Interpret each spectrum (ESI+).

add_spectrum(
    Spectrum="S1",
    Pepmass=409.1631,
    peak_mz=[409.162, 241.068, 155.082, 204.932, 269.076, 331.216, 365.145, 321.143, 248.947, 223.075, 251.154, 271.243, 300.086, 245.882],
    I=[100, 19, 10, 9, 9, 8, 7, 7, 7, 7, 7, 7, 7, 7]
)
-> Ion formula C22H26NaO6+; adduct and structure open. Another ion of the same compound would help confirm this. RT = 300 s

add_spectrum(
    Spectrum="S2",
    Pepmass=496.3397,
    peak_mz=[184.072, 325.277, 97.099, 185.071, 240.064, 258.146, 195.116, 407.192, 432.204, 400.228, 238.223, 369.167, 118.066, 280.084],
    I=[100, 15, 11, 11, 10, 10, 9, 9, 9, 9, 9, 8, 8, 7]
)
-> Best ion formula, uncertain: C24H51NO7P+. Class: Glycerophospholipids. RT = 356 s.
Peak formulas, by exact mass: 118.066 C8H8N+; 240.064 C7H15NO6P+; 258.146 C9H25NO5P+

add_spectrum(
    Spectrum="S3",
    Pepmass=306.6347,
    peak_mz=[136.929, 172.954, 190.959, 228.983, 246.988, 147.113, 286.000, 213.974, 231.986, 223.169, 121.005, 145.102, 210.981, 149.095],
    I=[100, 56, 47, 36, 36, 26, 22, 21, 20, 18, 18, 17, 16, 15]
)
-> No confident match or formula. RT = 363 s

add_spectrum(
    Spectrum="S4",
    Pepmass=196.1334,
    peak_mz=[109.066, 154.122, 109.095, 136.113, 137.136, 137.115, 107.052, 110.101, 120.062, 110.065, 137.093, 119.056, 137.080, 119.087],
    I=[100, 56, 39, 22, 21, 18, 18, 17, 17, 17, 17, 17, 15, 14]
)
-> Ion formula C11H18NO2+; adduct and structure open. Some main peaks are unassigned, so the spectrum may be mixed. RT = 182 s

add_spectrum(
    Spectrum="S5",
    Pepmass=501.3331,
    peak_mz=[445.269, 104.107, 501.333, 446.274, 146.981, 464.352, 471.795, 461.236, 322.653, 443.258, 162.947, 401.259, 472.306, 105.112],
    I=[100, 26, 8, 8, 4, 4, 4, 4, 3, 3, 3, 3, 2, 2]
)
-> Mass differences fit C4H8 to 445.269. By mass alone: 104.107 C5H14NO+. Possible markers: 104.107 (choline). Tentative formulas, best first: C29H45N2O5+ (60% of fragment height). RT = 371 s

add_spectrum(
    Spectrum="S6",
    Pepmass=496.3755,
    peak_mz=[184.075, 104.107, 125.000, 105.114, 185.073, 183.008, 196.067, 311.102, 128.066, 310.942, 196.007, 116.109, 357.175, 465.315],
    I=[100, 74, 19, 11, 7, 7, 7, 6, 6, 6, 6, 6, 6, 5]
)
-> Ion formula C25H55NO6P+; adduct and structure open. RT = 383 s

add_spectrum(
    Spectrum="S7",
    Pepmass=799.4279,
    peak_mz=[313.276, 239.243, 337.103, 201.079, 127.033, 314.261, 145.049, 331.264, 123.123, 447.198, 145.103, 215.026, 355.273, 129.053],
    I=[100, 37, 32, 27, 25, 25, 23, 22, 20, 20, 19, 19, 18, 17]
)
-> Not annotated. RT = 337 s

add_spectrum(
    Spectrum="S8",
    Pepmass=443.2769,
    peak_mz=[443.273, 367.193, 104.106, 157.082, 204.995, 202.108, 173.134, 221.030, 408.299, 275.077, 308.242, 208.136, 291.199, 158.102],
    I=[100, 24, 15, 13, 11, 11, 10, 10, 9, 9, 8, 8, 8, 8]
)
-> Best ion formula, uncertain: C25H40NaO5+. Another ion of the same compound would help confirm this. RT = 383 s

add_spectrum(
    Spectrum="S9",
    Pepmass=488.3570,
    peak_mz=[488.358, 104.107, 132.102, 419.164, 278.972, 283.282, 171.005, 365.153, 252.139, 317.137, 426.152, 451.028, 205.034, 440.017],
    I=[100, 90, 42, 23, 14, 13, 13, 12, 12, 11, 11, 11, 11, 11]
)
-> Likely formula C26H49NO7 ([M+H]+, ion C26H50NO7+). RT = 344 s.
Peak formulas, by exact mass: 104.107 C5H14NO+; 132.102 C6H14NO2+; 205.034 C7H9O7+; 252.139 C17H18NO+; 488.358 C26H50NO7+ precursor
Ranked candidates for C26H49NO7 [M+H]+: CCCCCCC=CCCCCCCCC(=O)OCC(O)COC(OCC[N+](C)(C)C)C(=O)[O-], p=38%; none of these, p=62%

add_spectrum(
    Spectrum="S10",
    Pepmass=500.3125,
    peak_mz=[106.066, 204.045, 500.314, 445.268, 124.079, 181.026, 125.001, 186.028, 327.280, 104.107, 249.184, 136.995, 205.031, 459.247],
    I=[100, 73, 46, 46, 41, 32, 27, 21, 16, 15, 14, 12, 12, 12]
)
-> By mass alone: 106.066 C7H8N+, 104.107 C5H14NO+. Possible markers: 104.107 (choline). RT = 374 s

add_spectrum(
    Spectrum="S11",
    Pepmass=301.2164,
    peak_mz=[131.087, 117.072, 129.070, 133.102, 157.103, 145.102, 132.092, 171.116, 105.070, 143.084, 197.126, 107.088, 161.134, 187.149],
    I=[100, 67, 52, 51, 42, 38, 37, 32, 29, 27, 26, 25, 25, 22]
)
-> By mass alone: 157.103 C12H13+, 145.102 C11H13+, 133.102 C10H13+, 129.070 C10H9+, 105.070 C8H9+. RT = 359 s

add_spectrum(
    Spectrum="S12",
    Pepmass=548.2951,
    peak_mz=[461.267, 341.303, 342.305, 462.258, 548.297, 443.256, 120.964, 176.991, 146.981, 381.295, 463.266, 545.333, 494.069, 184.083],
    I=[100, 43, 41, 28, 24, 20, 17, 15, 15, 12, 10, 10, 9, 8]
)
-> A weak lead: LPS 18:0, C24H48NO9P, [M+Na]+. RT = 389 s.
Peak formulas, by exact mass: 146.981 C2H5NaO4P+; 341.303 C21H41O3+; 462.258 C20H42NNaO7P+ loss of C4H6O2; 548.297 C24H48NNaO9P+ precursor

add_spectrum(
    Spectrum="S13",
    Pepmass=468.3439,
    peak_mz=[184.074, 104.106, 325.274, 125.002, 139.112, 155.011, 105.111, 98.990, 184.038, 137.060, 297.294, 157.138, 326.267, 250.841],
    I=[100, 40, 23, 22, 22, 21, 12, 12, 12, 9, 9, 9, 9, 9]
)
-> A weak lead: LPC O-15:0, C23H50NO6P, [M+H]+. RT = 354 s.
Peak formulas, by exact mass: 104.106 C5H14NO+; 137.060 C8H9O2+; 139.112 C9H15O+; 155.011 C3H8O5P+; 184.074 C5H15NO4P+; 325.274 C20H37O3+ loss of C3H14NO3P

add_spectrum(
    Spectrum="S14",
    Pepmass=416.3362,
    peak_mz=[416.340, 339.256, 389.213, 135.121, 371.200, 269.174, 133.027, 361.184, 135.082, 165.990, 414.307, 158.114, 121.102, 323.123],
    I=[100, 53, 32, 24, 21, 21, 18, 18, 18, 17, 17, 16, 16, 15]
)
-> By mass alone: 121.102 C9H13+. RT = 299 s

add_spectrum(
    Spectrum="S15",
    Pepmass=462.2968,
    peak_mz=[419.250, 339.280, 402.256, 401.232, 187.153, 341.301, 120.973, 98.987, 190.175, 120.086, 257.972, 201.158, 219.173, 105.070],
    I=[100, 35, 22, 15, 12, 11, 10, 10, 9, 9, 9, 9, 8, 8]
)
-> Best ion formula, uncertain: C23H45NO6P+. Another ion of the same compound would help confirm this. Some main peaks are unassigned, so the spectrum may be mixed. RT = 367 s

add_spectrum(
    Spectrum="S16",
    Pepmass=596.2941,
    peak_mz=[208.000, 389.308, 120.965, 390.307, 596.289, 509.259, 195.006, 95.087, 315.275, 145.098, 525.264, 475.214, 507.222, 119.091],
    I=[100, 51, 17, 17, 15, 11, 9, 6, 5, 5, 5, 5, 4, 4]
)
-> Best ion formula, uncertain: C28H48NNaO9P+. RT = 364 s.
Peak formulas, by exact mass: 95.087 C7H11+; 389.308 C25H41O3+; 525.264 C27H42O8P+ loss of CH6NNaO; 596.289 C28H48NNaO9P+ precursor

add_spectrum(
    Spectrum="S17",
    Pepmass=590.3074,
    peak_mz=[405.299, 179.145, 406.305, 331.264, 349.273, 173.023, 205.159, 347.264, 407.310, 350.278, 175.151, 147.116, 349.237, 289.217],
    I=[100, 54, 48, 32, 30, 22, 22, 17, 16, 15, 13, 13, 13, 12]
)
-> A weak lead: PS 22:3, C28H48NO10P, [M+H]+. RT = 311 s.
Peak formulas, by exact mass: 147.116 C11H15+; 179.145 C12H19O+; 205.159 C14H21O+; 289.217 C19H29O2+; 331.264 C22H35O2+; 349.237 C21H33O4+; 349.273 C22H37O3+; 405.299 C25H41O4+ loss of C3H8NO6P

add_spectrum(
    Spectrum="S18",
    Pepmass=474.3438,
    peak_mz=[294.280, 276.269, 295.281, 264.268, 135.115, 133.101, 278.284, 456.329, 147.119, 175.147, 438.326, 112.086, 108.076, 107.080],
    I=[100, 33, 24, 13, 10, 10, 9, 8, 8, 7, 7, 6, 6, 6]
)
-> Best ion formula, uncertain: C25H48NO7+. RT = 314 s.
Peak formulas, by exact mass: 133.101 C10H13+; 264.268 C18H34N+; 276.269 C19H34N+ loss of C6H14O7; 278.284 C19H36N+ loss of C6H12O7; 294.280 C19H36NO+ loss of C6H12O6; 456.329 C25H46NO6+ loss of H2O

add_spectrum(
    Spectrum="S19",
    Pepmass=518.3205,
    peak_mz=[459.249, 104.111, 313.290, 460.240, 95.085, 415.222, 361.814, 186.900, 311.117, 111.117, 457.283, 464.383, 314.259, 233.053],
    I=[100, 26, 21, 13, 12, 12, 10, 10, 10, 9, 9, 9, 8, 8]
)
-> A weak lead: LPC 16:0, C24H50NO7P, [M+Na]+. RT = 362 s.
Peak formulas, by exact mass: 95.085 C7H11+; 111.117 C8H15+; 313.290 C23H37+; 415.222 C19H37NaO6P+ loss of C5H13NO; 459.249 C21H41NaO7P+ loss of C3H9N

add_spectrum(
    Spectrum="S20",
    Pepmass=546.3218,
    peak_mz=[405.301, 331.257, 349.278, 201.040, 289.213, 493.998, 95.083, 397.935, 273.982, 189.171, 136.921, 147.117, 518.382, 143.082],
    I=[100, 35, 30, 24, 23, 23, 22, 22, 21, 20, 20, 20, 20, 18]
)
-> Mass differences fit C2H8NO4P to 405.301. By mass alone: 147.117 C11H15+. RT = 316 s

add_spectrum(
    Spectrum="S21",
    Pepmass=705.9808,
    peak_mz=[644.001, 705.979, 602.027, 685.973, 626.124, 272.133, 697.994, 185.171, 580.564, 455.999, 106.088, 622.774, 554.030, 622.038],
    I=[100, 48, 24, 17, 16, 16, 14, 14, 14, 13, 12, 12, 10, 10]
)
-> Mass differences fit HF to 685.973. Tentative formulas, best first: C19H22FKNO20S2+ (60% of fragment height). The first would be C19H22FNO20S2 as [M+K]+. Assuming C19H22FKNO20S2+: fragments: 685.973 C19H21KNO20S2+, 644.001 C18H20FKNO19S+, 622.038 C18H21FNO20S+. RT = 161 s

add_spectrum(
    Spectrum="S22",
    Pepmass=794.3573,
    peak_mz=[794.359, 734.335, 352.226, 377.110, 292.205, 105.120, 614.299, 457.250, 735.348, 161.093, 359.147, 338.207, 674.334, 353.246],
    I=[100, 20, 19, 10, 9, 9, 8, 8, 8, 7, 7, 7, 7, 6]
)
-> Mass differences fit C2H4O2 to 734.335, C6H12O6 to 614.299. RT = 345 s

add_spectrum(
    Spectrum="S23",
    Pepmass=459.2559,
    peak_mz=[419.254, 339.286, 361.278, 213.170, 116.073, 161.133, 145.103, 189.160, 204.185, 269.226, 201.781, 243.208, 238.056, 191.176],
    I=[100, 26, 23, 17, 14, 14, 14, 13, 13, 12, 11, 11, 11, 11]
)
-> Mass differences fit H3PO4 to 361.278. By mass alone: 161.133 C12H17+. RT = 367 s

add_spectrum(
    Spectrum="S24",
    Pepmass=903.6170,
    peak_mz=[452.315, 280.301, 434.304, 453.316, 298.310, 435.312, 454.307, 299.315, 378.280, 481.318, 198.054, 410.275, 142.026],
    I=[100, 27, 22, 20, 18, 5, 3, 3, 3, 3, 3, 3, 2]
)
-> A weak lead: LPE O-17:1, C22H46NO6P, [2M+H]+. Another ion of the same compound would help confirm this. RT = 385 s.
Peak formulas, by exact mass: 280.301 C19H38N+; 298.310 C19H40NO+

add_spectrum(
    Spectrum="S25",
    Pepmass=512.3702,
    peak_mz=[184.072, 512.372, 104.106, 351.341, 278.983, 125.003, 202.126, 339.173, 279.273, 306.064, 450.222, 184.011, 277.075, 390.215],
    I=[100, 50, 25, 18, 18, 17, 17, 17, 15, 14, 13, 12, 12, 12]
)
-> Best ion formula, uncertain: C25H55NO7P+. RT = 357 s

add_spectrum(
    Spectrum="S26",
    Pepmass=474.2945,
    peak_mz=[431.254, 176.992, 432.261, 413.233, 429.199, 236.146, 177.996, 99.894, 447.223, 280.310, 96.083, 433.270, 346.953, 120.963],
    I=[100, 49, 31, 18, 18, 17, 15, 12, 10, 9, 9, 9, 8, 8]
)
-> Best ion formula, uncertain: C22H46NNaO6P+. RT = 385 s.
Peak formulas, by exact mass: 176.992 C3H7NaO5P+; 431.254 C20H41NaO6P+ loss of C2H5N

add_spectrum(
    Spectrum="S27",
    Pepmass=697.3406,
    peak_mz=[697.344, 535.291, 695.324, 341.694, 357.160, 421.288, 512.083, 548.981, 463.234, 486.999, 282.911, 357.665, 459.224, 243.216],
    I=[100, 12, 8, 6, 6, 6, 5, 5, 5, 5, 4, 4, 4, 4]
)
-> Best ion formula, uncertain: C33H54NaO14+. RT = 314 s

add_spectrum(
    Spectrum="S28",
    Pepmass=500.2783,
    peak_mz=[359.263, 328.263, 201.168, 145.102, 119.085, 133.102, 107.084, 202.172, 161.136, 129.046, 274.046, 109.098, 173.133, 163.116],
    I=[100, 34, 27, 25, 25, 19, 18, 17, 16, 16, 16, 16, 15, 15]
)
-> Ion formula C25H43NO7P+; adduct and structure open. RT = 329 s

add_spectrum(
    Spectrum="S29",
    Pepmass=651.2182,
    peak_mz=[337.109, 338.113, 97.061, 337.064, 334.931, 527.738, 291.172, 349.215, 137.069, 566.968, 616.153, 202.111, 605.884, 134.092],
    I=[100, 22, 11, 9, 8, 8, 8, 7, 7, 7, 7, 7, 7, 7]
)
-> [2M+Na]+ of C18H18O5, probably Diethylene glycol dibenzoate, O=C(OCCOCCOC(=O)c1ccccc1)c1ccccc1. Another ion of the same compound would help confirm this. RT = 338 s.
Peak formulas, by exact mass: 291.172 C19H24NaO+

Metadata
Organism: Oculina patagonica
Acquired on: maXis
Study design: Oculina patagonica corals and the pathogens Vibrio mediterranei and Vibrio coralliilyticus were studied alone and together, in petri-dish cultures and in coral experiments at 20 and 28 °C. Corals were uninfected, infected, or exposed to vibrios enclosed in dialysis membranes. The aim was to see how Vibrio competition changes coral metabolomes.
Treatment: infected with both Vibrio species
Material: coral tissue
Method: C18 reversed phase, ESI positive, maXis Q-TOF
Setting: 20 °C
Dataset: Metabolomes from O. patagonica - V. mediterranei - V. coralliilyticus co-cultures
Keywords: Coral, vibrio, Coral bleaching
Repository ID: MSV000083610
